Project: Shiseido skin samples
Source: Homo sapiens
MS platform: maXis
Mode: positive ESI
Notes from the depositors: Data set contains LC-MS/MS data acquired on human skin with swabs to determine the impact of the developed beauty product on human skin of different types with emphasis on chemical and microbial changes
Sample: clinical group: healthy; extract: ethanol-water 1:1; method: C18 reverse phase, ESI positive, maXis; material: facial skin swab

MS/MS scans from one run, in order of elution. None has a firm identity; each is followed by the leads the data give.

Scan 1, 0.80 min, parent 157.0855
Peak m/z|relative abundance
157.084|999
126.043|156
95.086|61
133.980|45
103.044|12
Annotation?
Best ion formula, uncertain: C6H14NaO3+. Another ion of the same compound would help confirm this.

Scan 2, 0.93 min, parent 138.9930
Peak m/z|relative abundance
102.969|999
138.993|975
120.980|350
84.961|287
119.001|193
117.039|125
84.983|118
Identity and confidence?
Probably not a sample metabolite as such: calcium adduct ion, CaCH7O5+.

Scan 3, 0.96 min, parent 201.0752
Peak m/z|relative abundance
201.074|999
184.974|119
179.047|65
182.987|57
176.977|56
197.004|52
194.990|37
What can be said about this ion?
Likely inorganic or metal-containing ion. A better scan would help confirm this.

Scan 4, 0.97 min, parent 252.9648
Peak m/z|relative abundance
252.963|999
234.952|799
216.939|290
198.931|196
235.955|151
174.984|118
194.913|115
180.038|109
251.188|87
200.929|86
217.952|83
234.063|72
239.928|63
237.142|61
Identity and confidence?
Likely inorganic or metal-containing ion.

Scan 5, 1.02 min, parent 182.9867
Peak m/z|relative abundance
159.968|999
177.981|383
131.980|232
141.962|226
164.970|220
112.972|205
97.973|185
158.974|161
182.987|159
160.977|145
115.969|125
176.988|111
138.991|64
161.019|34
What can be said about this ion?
Likely inorganic or metal-containing ion. A better scan would help confirm this.

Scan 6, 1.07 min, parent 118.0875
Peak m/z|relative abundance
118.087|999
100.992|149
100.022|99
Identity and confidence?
Best ion formula, uncertain: C5H12NO2+.

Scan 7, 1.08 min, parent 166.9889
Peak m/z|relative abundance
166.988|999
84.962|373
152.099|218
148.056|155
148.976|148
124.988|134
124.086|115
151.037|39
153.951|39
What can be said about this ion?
Likely inorganic or metal-containing ion. A better scan would help confirm this.

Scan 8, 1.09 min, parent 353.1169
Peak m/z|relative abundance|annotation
307.109|999|C18H15N2O3+
308.111|344|
219.866|254|
353.112|234|precursor
309.115|171|
325.120|167|C18H17N2O4+
121.037|156|
307.178|154|
263.094|148|
121.007|146|
163.025|138|
157.090|131|
307.157|131|
192.996|123|
Best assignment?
Best ion formula, uncertain: C19H17N2O5+. A better scan would help confirm this.

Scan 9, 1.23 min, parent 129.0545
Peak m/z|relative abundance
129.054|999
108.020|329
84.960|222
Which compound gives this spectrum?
Best ion formula, uncertain: C6H9O3+. A better scan would help confirm this.

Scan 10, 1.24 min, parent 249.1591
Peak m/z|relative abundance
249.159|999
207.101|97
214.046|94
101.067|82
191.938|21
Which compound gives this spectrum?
Best ion formula, uncertain: C12H22N2NaO2+. A better scan would help confirm this.

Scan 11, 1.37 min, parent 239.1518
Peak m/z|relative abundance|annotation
239.150|999|precursor
177.112|238|C8H17O4+ (piece *CCOCCOCCOCCO)
133.088|227|
195.122|179|C8H19O5+
151.098|159|C6H15O4+ (piece *OCCOCCOCCO)
181.157|128|
133.067|127|
146.998|114|
223.120|110|C9H19O6+
174.124|107|
203.089|79|
183.020|57|
89.061|54|C4H9O2+ (piece *CCOCCO)
198.991|53|
Annotation?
Likely pentaethylene glycol, OCCOCCOCCOCCOCCO (C10H22O6, [M+H]+). Class: Organooxygen compounds. A better scan would help confirm this.
Ranked candidates for C10H22O6 [M+H]+: pentaethylene glycol, OCCOCCOCCOCCOCCO 0.83 | none of these 0.17

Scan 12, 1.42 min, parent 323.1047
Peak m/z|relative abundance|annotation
277.096|999|C17H13N2O2+
295.110|363|C17H15N2O3+
323.101|297|precursor
163.031|172|
223.939|168|
314.885|156|
239.974|140|
261.046|131|
301.905|125|
307.212|125|
321.150|120|
194.913|112|
296.111|110|
302.911|110|
Best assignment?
Best ion formula, uncertain: C18H15N2O4+. A better scan would help confirm this.
Ranked candidates for C18H14N2O4 [M+H]+: CC(C(=O)O)N1C(=O)c2ccccc2N2C(=O)c3ccccc3C21 (in silico) 0.12 | none of these 0.88

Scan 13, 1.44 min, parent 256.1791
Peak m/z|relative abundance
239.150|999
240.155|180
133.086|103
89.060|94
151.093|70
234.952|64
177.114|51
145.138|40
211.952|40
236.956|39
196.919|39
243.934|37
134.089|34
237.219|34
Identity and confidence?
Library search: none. Formula: undetermined.

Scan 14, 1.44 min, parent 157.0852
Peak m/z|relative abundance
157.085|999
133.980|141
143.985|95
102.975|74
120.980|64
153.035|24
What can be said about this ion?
Best ion formula, uncertain: C6H14NaO3+. A better scan would help confirm this.

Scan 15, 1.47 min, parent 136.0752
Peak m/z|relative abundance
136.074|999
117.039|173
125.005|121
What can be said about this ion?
Best ion formula, uncertain: C8H10NO+. A better scan would help confirm this.
